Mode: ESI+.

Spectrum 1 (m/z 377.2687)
81.0701 | 57.42 <C6H9+> / 93.0700 | 43.36 <C7H9+> / 95.0856 | 49.56 <C7H11+> / 107.0855 | 46.95 <C8H11+> / 109.0649 | 100.00 <C7H9O+> / 119.0856 | 40.23 <C9H11+> / 131.0857 | 37.30 <C10H11+> / 133.1013 | 41.14 <C10H13+> / 145.1013 | 39.60 <C11H13+> / 377.2720 | 46.36 <C23H37O4+ (precursor)>
What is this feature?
Tentatively the lipid MG 20:5 (C23H36O4, [M+H]+). Retention 10.2 min.

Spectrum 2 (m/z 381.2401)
81.0702 | 7.44 <C6H9+> / 93.0700 | 6.51 <C7H9+> / 95.0856 | 8.80 <C7H11+> / 107.0856 | 6.71 <C8H11+> / 109.1013 | 8.38 <C8H13+> / 112.9999 | 100.00 / 119.0857 | 5.53 <C9H11+> / 133.1013 | 6.52 <C10H13+> / 261.1858 | 7.15 <C17H25O2+> / 289.2166 | 15.97 <C19H29O2+ (C4H5NaO lost)>
Identity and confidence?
Best ion formula, uncertain: C23H34NaO3+. Retention 10.3 min.

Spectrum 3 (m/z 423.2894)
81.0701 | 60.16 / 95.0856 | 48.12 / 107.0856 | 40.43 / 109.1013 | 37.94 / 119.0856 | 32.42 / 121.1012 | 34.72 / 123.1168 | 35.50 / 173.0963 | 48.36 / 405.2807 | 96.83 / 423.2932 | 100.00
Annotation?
Low-mass fragments fit 123.1168 C9H15+, 119.0856 C9H11+, 109.1013 C8H13+, 107.0856 C8H11+, 95.0856 C7H11+, 81.0701 C6H9+. Formula: undetermined. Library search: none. Retention 10.3 min.

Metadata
Source given for the study: environmental samples
Acquired on: Q Exactive
Study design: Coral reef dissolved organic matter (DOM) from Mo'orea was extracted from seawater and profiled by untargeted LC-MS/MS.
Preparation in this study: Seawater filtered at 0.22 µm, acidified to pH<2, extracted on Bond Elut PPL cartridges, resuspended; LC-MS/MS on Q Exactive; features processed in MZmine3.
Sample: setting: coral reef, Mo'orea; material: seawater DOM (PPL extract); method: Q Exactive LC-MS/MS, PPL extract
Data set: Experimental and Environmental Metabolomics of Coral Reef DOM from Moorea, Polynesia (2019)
